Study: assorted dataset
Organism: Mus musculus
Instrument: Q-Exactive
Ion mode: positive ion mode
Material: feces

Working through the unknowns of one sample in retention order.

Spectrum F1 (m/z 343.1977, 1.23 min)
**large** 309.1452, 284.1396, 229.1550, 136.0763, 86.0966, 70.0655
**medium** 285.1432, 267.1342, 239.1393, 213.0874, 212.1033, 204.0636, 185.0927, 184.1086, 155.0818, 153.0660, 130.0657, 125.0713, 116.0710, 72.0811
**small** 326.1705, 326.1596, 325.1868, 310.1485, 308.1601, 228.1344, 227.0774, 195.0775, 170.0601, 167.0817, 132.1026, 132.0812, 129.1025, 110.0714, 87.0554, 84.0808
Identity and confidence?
C15H27N4O5+; most likely C15H26N4O5 as [M+H]+. No structure assigned. A better scan would help confirm this.
Candidates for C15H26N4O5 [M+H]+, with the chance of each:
  Asn-Pro-Ile, CCC(C)C(NC(=O)C1CCCN1C(=O)C(N)CC(N)=O)C(=O)O 0.10
  Asn-Pro-Leu, CC(C)CC(NC(=O)C1CCCN1C(=O)C(N)CC(N)=O)C(=O)O 0.06
  other 0.84
Peaks:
  70.0655: C4H8N+
  72.0811: C4H10N+
  84.0808: C5H10N+
  86.0966: C5H12N+
  87.0554: C3H7N2O+
  110.0714: C5H8N3+
  116.0710: C5H10NO2+
  125.0713: C6H9N2O+
  129.1025: C6H13N2O+
  130.0657: C9H8N+
  132.0812: C9H10N+
  132.1026: C6H14NO2+
  136.0763: C8H10NO+
  153.0660: C7H9N2O2+
  155.0818: C7H11N2O2+
  167.0817: C8H11N2O2+
  170.0601: C11H8NO+
  184.1086: C8H14N3O2+
  185.0927: C8H13N2O3+
  195.0775: C9H11N2O3+
  212.1033: C9H14N3O3+
  213.0874: C9H13N2O4+
  227.0774: C8H11N4O4+
  228.1344: C10H18N3O3+
  229.1550: C11H21N2O3+
  239.1393: C12H19N2O3+
  267.1342: C13H19N2O4+
  308.1601: C15H22N3O4+
  325.1868: C15H25N4O4+
  326.1705: C15H24N3O5+

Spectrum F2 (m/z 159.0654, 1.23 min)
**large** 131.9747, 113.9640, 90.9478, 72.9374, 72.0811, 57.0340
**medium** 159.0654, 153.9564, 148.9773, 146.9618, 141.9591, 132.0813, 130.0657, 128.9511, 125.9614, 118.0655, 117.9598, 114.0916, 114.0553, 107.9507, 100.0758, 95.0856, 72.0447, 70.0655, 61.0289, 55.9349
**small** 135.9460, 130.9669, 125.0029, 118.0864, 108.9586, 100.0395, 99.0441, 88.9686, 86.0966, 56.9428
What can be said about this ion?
Best ion formula, uncertain: C7H11O4+. A better scan would help confirm this. Some main peaks are unassigned, so the spectrum may be mixed.

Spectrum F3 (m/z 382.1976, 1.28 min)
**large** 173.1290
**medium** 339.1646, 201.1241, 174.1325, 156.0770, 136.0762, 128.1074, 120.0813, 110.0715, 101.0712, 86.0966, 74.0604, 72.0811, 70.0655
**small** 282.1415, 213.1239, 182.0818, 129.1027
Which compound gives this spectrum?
C18H28N3O6+; most likely C18H27N3O6 as [M+H]+. No structure assigned. A better scan would help confirm this.
Peaks:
  70.0655: C4H8N+
  72.0811: C4H10N+
  74.0604: C3H8NO+
  86.0966: C5H12N+
  101.0712: C4H9N2O+
  110.0715: C5H8N3+
  120.0813: C8H10N+
  128.1074: C7H14NO+
  129.1027: C6H13N2O+
  136.0762: C8H10NO+
  156.0770: C6H10N3O2+
  173.1290: C8H17N2O2+
  182.0818: C9H12NO3+
  201.1241: C9H17N2O3+
  213.1239: C10H17N2O3+

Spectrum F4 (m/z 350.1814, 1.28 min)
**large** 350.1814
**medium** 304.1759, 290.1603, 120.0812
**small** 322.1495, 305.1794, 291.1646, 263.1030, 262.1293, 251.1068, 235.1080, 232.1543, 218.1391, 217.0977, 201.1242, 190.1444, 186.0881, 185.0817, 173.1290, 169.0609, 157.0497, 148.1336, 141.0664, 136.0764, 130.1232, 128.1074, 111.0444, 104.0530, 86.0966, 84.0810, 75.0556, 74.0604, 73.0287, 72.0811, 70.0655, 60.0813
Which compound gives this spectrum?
Best ion formula, uncertain: C15H28NO8+.
Peaks:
  60.0813: C3H10N+
  70.0655: C4H8N+
  72.0811: C4H10N+
  73.0287: C3H5O2+
  74.0604: C3H8NO+
  84.0810: C5H10N+
  86.0966: C5H12N+
  111.0444: C6H7O2+
  120.0812: C8H10N+
  128.1074: C7H14NO+
  130.1232: C7H16NO+
  136.0764: C8H10NO+
  148.1336: C7H18NO2+
  157.0497: C7H9O4+
  185.0817: C9H13O4+
  190.1444: C9H20NO3+
  218.1391: C10H20NO4+
  232.1543: C11H22NO4+
  262.1293: C11H20NO6+
  290.1603: C13H24NO6+
  304.1759: C14H26NO6+
  322.1495: C13H24NO8+
  350.1814: precursor

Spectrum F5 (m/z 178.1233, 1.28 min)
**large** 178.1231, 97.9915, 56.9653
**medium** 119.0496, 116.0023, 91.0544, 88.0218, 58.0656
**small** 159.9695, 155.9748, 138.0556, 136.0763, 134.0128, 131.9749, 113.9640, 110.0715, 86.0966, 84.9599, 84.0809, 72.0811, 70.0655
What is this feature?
Best ion formula, uncertain: C11H16NO+. This spectrum alone may not be enough to confirm it. Some main peaks are unassigned, so the spectrum may be mixed.

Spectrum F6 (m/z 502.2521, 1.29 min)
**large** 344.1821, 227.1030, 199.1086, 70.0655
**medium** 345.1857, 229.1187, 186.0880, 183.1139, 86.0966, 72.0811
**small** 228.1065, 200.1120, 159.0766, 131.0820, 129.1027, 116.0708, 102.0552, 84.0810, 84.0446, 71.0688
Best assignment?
C21H36N5O9+; most likely C21H35N5O9 as [M+H]+. No structure assigned. Class: Polypeptides.
Peaks:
  70.0655: C4H8N+
  72.0811: C4H10N+
  84.0446: C4H6NO+
  84.0810: C5H10N+
  86.0966: C5H12N+
  102.0552: C4H8NO2+
  116.0708: C5H10NO2+
  129.1027: C6H13N2O+
  131.0820: C5H11N2O2+
  159.0766: C6H11N2O3+
  183.1139: C9H15N2O2+
  186.0880: C7H12N3O3+
  199.1086: C9H15N2O3+
  227.1030: C10H15N2O4+
  229.1187: C10H17N2O4+
  344.1821: C15H26N3O6+

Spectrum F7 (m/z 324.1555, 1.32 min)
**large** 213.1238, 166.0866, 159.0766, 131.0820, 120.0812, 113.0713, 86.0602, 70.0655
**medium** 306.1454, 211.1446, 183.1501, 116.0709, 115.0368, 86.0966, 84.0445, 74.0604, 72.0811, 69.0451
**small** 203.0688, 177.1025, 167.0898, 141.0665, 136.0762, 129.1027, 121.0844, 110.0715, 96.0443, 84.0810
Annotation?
Tentatively Gly-Thr-Phe, CC(O)C(NC(=O)CN)C(=O)NC(Cc1ccccc1)C(=O)O or a related isomer (C15H21N3O5, [M+H]+).
Candidates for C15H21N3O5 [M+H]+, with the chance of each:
  Gly-Thr-Phe, CC(O)C(NC(=O)CN)C(=O)NC(Cc1ccccc1)C(=O)O 0.62
  Thr-Gly-Phe, CC(O)C(N)C(=O)NCC(=O)NC(Cc1ccccc1)C(=O)O 0.05
  other 0.33
Peaks:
  69.0451: C3H5N2+
  70.0655: C4H8N+
  72.0811: C4H10N+
  74.0604: C3H8NO+
  84.0445: C4H6NO+
  84.0810: C5H10N+
  86.0602: C4H8NO+
  86.0966: C5H12N+
  96.0443: C5H6NO+
  110.0715: C5H8N3+
  113.0713: C5H9N2O+
  116.0709: C5H10NO2+
  120.0812: C8H10N+
  129.1027: C6H13N2O+
  131.0820: C5H11N2O2+
  136.0762: C8H10NO+
  141.0665: C6H9N2O2+
  159.0766: C6H11N2O3+
  166.0866: C9H12NO2+
  177.1025: C10H13N2O+
  183.1501: C10H19N2O+
  211.1446: C11H19N2O2+
  213.1238: C10H17N2O3+
  306.1454: C15H20N3O4+

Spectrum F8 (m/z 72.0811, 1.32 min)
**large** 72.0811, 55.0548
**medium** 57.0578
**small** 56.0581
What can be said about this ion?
Ion formula C4H10N+; adduct and structure open. May be an in-source fragment.
Peaks:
  55.0548: C4H7+
  72.0811: precursor
